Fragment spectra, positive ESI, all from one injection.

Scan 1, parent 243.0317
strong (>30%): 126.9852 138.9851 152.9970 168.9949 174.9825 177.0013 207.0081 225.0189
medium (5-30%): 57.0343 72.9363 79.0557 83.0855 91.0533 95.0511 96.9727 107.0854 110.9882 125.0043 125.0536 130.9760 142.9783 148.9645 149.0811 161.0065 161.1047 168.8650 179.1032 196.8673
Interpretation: Probably not a sample metabolite as such: iron adduct ion, FeC10H14NONa+. This scan alone may not settle the call.

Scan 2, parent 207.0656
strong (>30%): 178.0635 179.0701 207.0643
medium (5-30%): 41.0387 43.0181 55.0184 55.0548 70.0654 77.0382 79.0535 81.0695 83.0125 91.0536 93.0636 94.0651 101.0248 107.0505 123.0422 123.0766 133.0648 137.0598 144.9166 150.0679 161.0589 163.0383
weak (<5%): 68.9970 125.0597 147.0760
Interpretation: Neutral losses: CO to 179.0701, C2H2O3 to 133.0648. By mass alone: 147.0760 C5H11N2O3+, 137.0598 C8H9O2+, 125.0597 C7H9O2+, 91.0536 C7H7+, 83.0125 C4H3O2+, 81.0695 C6H9+, 77.0382 C6H5+, 70.0654 C4H8N+, 43.0181 C2H3O+, 41.0387 C3H5+.

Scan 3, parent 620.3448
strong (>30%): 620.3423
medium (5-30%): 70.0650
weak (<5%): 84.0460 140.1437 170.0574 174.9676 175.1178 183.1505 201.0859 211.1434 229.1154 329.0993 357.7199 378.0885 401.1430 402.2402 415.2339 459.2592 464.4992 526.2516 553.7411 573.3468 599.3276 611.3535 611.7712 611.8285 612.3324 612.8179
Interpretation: By mass alone: 140.1437 C9H18N+, 70.0650 C4H8N+. Possible markers: 70.0650 (proline immonium).

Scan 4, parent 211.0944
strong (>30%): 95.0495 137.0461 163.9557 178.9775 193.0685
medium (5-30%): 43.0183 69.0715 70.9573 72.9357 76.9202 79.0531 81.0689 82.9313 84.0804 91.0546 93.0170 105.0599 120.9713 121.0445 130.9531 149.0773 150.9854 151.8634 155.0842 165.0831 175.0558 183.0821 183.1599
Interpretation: By mass alone: 137.0461 C5H5N4O+, 43.0183 C2H3O+.

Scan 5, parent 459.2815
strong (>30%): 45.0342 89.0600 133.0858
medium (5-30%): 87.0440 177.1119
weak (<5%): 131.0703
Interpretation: Likely decaethylene glycol, OCCOCCOCCOCCOCCOCCOCCOCCOCCOCCO (C20H42O11, [M+H]+).
Chance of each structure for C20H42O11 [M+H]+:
0.81 decaethylene glycol, OCCOCCOCCOCCOCCOCCOCCOCCOCCOCCO
0.19 something else
Assigned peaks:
45.0342: C2H5O+
87.0440: C4H7O2+
89.0600: C4H9O2+ (piece *CCOCCO)
133.0858: C6H13O3+ (piece *CCOCCOCCO)
177.1119: C8H17O4+ (piece *CCOCCOCCOCCO)

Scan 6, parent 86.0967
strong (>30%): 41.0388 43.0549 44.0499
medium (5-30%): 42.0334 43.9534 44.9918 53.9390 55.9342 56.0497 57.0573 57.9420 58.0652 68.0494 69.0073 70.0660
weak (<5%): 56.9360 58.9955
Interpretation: C5H12N+; most likely C5H11N as [M+H]+. No structure assigned.
Chance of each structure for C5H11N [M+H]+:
0.05 1-propylaziridine, CCCN1CC1
0.05 3-methylbutan-1-imine, CC(C)CC=N
0.04 pentan-2-imine, CCCC(C)=N
0.86 something else
Assigned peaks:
41.0388: C3H5+
42.0334: C2H4N+
43.0549: C3H7+
44.0499: C2H6N+
56.0497: C3H6N+
58.0652: C3H8N+
70.0660: C4H8N+

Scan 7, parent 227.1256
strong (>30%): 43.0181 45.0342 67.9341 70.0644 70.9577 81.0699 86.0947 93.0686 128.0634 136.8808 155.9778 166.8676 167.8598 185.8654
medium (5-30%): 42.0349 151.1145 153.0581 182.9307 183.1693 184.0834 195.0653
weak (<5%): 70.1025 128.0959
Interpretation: By mass alone: 43.0181 C2H3O+.

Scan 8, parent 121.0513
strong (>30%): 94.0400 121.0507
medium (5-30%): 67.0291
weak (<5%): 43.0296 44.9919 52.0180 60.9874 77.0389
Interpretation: Likely Purine, c1ncc2nc[nH]c2n1 (C5H4N4, [M+H]+).
Chance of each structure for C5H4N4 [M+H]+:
0.85 Purine, c1ncc2nc[nH]c2n1
0.15 something else
Assigned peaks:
67.0291: C3H3N2+
94.0400: C4H4N3+
121.0507: C5H5N4+ (precursor)

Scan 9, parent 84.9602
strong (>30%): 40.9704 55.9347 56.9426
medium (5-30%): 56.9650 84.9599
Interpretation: Reads as inorganic or metal-containing ion.

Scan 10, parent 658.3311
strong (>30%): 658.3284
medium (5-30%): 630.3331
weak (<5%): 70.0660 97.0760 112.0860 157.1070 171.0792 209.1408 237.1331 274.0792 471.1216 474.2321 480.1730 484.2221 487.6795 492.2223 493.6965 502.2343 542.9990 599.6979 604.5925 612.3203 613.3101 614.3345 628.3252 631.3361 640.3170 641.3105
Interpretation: Neutral losses: H2O to 640.3170, CO to 630.3331.

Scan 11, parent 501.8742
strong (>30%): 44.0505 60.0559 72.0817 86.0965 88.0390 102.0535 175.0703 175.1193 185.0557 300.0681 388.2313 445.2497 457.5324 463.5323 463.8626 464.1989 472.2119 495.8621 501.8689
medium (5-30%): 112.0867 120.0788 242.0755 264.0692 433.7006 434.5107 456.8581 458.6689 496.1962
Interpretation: By mass alone: 112.0867 C5H10N3+, 88.0390 C3H6NO2+, 86.0965 C5H12N+. Possible markers: 86.0965 (leucine or isoleucine immonium).

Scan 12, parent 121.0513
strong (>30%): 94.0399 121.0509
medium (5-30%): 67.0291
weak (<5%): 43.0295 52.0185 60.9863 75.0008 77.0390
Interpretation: Likely Purine, c1ncc2nc[nH]c2n1 (C5H4N4, [M+H]+).
Chance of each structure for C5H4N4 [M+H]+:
0.85 Purine, c1ncc2nc[nH]c2n1
0.15 something else
Assigned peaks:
52.0185: C3H2N+
67.0291: C3H3N2+
94.0399: C4H4N3+
121.0509: C5H5N4+ (precursor)

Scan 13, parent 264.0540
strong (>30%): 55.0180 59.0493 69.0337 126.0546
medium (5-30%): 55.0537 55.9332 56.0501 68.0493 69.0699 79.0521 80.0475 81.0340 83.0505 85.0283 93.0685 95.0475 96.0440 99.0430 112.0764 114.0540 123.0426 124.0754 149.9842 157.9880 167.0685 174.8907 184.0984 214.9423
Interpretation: Tentative formulas, best first: C12H11ClN3O2+ (score 0.61, explains 76%); C9H14NO6S+ (score 0.22, explains 61%). The first would be C12H10ClN3O2 as [M+H]+. If C12H11ClN3O2+: fragments: 126.0546 C6H8NO2+, 114.0540 C5H8NO2+, 96.0440 C5H6NO+, 85.0283 C4H5O2+, 81.0340 C5H5O+, 69.0337 C4H5O+, 68.0493 C4H6N+, 59.0493 C3H7O+, 56.0501 C3H6N+, 55.0537 C4H7+, 55.0180 C3H3O+.

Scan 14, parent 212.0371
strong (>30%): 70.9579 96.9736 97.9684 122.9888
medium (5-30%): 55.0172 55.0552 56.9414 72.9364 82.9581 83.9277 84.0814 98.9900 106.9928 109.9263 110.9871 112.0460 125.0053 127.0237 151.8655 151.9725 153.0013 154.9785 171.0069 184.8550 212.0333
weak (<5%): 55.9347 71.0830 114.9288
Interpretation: Reads as inorganic or metal-containing ion.

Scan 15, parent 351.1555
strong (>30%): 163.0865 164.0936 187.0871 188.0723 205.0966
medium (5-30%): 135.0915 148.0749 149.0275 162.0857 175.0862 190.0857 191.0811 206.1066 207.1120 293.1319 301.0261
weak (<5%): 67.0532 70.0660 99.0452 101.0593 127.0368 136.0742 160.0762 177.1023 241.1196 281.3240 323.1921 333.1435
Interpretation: Neutral losses: C6H10O4 to 205.0966, C8H13NO5 to 148.0749. By mass alone: 135.0915 C8H11N2+.

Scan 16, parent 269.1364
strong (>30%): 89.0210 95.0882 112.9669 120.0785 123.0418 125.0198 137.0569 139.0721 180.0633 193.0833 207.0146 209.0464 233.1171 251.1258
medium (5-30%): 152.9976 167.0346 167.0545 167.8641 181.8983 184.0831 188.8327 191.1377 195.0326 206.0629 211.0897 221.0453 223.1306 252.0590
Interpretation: Neutral losses: H2O to 251.1258, CH2O2 to 223.1306.

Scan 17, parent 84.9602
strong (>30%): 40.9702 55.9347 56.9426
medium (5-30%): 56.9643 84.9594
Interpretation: Reads as inorganic or metal-containing ion.

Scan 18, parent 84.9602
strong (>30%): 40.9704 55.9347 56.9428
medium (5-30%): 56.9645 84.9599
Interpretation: Reads as inorganic or metal-containing ion.

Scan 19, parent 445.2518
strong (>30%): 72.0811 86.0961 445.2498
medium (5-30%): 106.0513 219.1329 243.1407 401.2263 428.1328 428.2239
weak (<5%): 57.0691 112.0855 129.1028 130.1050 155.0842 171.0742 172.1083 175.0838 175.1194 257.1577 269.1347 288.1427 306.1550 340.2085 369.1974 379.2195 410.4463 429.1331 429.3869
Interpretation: Neutral losses: NH3 to 428.2239. By mass alone: 86.0961 C5H12N+, 72.0811 C4H10N+. Possible markers: 86.0961 (leucine or isoleucine immonium).

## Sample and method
Organism: Homo sapiens
Acquired on: 6545 Q-TOF LC/MS
Study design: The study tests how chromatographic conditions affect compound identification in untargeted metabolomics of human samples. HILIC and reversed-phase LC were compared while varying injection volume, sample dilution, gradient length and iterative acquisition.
This injection: dose: 30 uL injection
Data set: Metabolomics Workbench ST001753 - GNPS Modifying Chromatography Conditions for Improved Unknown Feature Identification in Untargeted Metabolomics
Keywords: GNPS
